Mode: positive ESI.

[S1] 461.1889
strong (>30%): 393.2012
medium (5-30%): 95.0854 [C7H11+] 229.1192 269.9024 297.1985 325.7489 380.9907 394.2042
weak (<5%): 54.0678
Ion formula probably C21H30N2NaO8+. Another ion of the same compound would help confirm this. Retention 369 s.

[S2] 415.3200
strong (>30%): 115.0369 397.3087 [C27H41O2+]
medium (5-30%): 80.9483 81.0702 [C6H9+] 90.9768 95.0856 [C7H11+] 105.0705 [C8H9+] 107.0857 [C8H11+] 109.1011 [C8H13+] 119.0858 [C9H11+] 123.1172 [C9H15+] 133.1019 [C10H13+] 145.1014 [C11H13+] 147.1171 [C11H15+] 149.1332 [C11H17+] 159.1168 [C12H15+] 241.1931 369.3121
The ion is C27H43O3+. Likely class: Steroids and steroid derivatives. A better scan would help confirm this. Retention 382 s.
Possible structures for C27H42O3 [M+H]+ (probability): 16% CC(CCCC(C)C1CCC2C3=CC=C4CC(O)CCC4(C)C3CCC21C)C(=O)O | 84% other

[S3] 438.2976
strong (>30%): 266.2844 [C18H36N+] 284.2925
medium (5-30%): 84.0809 [C5H10N+] 91.9096 91.9147 107.0857 [C8H11+] 109.1013 [C8H13+] 241.7758 267.2894 274.2650 355.8610 420.2870 [C21H43NO5P+] 438.2993 [C21H45NO6P+ (precursor)]
Probably LPE O-16:1, C21H44NO6P, as [M+H]+. Retention 382 s.

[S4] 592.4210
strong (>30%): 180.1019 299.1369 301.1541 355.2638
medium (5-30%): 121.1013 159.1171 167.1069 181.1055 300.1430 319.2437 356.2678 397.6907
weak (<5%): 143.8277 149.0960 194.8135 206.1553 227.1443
Fragments with one fitting formula: 159.1171 C12H15+, 121.1013 C9H13+. Retention 390 s.

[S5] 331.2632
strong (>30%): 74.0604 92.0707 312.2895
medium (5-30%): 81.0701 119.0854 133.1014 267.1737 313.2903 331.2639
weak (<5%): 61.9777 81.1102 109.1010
Fragments with one fitting formula: 133.1014 C10H13+, 119.0854 C9H11+, 92.0707 C3H10NO2+, 81.0701 C6H9+, 74.0604 C3H8NO+. Retention 404 s.

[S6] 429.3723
strong (>30%): 115.0367 149.0961 [C10H13O+]
medium (5-30%): 64.0448 83.0855 [C6H11+] 95.0857 [C7H11+] 107.0856 [C8H11+] 128.1691 151.0756 [C9H11O2+] 191.1069 [C12H15O2+] 266.2095 290.3571 390.6680
weak (<5%): 51.0289
Ion formula probably C29H49O2+. Retention 406 s.
Possible structures for C29H48O2 [M+H]+ (probability): 22% Cc1c(C)c2c(c(C)c1O)C=CC(C)(CCCC(C)CCCC(C)CCCC(C)C)O2 | 14% CCC(CCC(C)C1CCC2C3C(=O)C=C4CC(O)CCC4(C)C3CCC12C)C(C)C | 64% other

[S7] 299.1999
strong (>30%): 145.1010 [C11H13+] 253.1958 [C19H25+] 299.2021 [C20H27O2+ (precursor)]
medium (5-30%): 67.9652 80.9482 82.9455 90.9769 95.0860 [C7H11+] 96.8545 101.1049 155.0865 [C12H11+] 211.1486 [C16H19+] 224.1926
The ion is C20H27O2+. A better scan would help confirm this. Retention 447 s.

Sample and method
Species: Rattus norvegicus
Instrument: Q Exactive
Preparation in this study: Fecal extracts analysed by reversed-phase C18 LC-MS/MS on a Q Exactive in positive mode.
Setting: normal light-dark cycle
Treatment: control diet
Material: feces
Study: ONR Primary - Rat - fecal
